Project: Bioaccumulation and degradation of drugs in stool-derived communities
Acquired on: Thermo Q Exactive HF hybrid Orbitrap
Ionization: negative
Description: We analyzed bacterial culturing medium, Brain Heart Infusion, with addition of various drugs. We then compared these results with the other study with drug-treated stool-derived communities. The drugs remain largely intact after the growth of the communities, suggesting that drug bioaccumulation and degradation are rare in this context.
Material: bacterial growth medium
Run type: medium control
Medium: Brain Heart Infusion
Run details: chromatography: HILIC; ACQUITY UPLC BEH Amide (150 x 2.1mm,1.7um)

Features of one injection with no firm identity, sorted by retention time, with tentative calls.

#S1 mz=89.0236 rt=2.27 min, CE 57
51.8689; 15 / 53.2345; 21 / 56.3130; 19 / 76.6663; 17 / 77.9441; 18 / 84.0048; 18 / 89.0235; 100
Composition C3H5O3-; not identified further. A better scan would help confirm this. Some main peaks are unassigned, so the spectrum may be mixed.

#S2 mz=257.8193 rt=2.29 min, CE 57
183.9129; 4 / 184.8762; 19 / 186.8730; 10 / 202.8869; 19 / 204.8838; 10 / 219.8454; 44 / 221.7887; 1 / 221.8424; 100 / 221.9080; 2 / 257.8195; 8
Reads as inorganic or metal-containing ion. Confidence 0.80.

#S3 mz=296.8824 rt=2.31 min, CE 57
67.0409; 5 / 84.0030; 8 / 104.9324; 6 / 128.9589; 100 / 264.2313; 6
Reads as inorganic or metal-containing ion. Confidence 0.65.

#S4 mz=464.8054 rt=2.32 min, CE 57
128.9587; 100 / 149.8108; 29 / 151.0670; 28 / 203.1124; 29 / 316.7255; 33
Reads as inorganic or metal-containing ion. Confidence 0.65.

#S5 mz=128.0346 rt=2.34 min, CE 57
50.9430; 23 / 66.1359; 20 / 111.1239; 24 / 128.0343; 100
Tentative composition C5H6NO3-. A better scan would help confirm this.

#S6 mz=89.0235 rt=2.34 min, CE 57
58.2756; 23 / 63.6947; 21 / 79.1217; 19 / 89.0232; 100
Composition C3H5O3-; not identified further. A better scan would help confirm this.

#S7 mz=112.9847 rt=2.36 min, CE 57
68.9948; 100 CF3- / 112.9850; 3 C2F3O2- (precursor)
Likely Trifluoroacetic acid, O=C(O)C(F)(F)F (C2HF3O2, [M-H]-). Likely class: Carboxylic acids and derivatives. A better scan would help confirm this. Confidence 0.77.
Possible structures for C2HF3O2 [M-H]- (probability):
  Trifluoroacetic acid, O=C(O)C(F)(F)F (0.77)
  other (0.23)

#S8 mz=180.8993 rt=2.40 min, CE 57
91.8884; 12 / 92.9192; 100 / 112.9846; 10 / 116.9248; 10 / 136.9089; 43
Reads as inorganic or metal-containing ion. A better scan would help confirm this. Confidence 0.76.

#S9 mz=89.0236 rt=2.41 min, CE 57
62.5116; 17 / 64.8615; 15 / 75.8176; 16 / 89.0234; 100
Tentative composition C3H5O3-. A better scan would help confirm this.

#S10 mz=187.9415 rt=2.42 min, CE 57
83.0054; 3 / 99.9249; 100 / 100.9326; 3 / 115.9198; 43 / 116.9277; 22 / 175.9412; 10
Reads as inorganic or metal-containing ion. Confidence 0.80.

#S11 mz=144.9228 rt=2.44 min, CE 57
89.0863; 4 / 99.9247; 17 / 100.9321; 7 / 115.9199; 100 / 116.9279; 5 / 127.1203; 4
Likely iron adduct ion: FeC2HO4-. Confidence 0.96.

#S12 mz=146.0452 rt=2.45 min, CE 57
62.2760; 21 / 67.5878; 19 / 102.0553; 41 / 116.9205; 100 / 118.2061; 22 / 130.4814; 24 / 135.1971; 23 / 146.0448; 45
Tentative composition C5H8NO4-. May be an in-source fragment. Some main peaks are unassigned, so the spectrum may be mixed.

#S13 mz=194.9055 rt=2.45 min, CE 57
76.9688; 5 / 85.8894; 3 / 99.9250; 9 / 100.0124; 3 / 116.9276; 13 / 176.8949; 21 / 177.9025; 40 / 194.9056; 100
Reads as inorganic or metal-containing ion. Confidence 0.80.

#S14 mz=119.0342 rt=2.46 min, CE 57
71.0129; 6 C3H3O2- / 72.9922; 100 C2HO3- / 73.0283; 18 C3H5O2- / 75.0079; 63 C2H3O3- / 119.0341; 83 C4H7O4- (precursor)
Composition C4H7O4-; not identified further. A better scan would help confirm this. Confidence 0.90.

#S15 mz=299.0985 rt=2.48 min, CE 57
101.6593; 25 / 119.0342; 100 C4H7O4- / 138.8808; 23 / 224.2232; 26 / 250.7116; 23
Tentative composition C10H19O10-. Confidence 0.51.

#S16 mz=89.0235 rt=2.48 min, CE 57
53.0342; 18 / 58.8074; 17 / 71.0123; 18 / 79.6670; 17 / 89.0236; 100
Tentative composition C3H5O3-. May be an in-source fragment.

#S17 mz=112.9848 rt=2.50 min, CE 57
68.9949; 100 CF3- / 112.9851; 5 C2F3O2- (precursor)
Likely Trifluoroacetic acid, O=C(O)C(F)(F)F (C2HF3O2, [M-H]-). A better scan would help confirm this. Confidence 0.77.
Possible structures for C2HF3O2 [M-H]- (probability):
  Trifluoroacetic acid, O=C(O)C(F)(F)F (0.77)
  other (0.23)

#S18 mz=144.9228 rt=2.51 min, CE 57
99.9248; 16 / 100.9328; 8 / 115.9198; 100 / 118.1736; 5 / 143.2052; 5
Likely iron adduct ion: FeC2HO4-. Confidence 0.96.

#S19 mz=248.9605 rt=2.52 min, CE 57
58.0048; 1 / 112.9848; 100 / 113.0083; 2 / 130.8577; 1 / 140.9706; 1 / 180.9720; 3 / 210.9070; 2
Likely salt cluster ion: C4O4F6Na-. Confidence 0.97.

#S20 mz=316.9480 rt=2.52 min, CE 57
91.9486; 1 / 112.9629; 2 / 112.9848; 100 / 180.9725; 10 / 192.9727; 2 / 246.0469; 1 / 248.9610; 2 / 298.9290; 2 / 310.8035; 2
Likely salt cluster ion: C5HO6F6Na2-. Confidence 0.95.

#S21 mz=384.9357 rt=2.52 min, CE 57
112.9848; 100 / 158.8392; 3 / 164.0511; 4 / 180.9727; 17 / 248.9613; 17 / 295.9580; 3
Likely salt cluster ion: C6O6F9Na2-. Confidence 0.96.

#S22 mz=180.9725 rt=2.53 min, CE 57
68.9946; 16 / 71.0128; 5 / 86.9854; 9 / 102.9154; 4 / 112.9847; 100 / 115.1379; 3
Reads as inorganic or metal-containing ion. Confidence 0.80.

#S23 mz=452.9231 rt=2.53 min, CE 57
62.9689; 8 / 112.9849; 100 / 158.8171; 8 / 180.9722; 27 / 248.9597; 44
Reads as inorganic or metal-containing ion. Confidence 0.80.

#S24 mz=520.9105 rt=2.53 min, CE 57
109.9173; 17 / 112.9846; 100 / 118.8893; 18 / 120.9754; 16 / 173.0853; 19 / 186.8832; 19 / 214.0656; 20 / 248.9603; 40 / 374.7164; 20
Reads as inorganic or metal-containing ion. Confidence 0.65.

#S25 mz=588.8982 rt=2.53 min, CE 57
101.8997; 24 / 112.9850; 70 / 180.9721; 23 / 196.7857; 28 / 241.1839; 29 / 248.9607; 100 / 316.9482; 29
Reads as inorganic or metal-containing ion. Confidence 0.80.
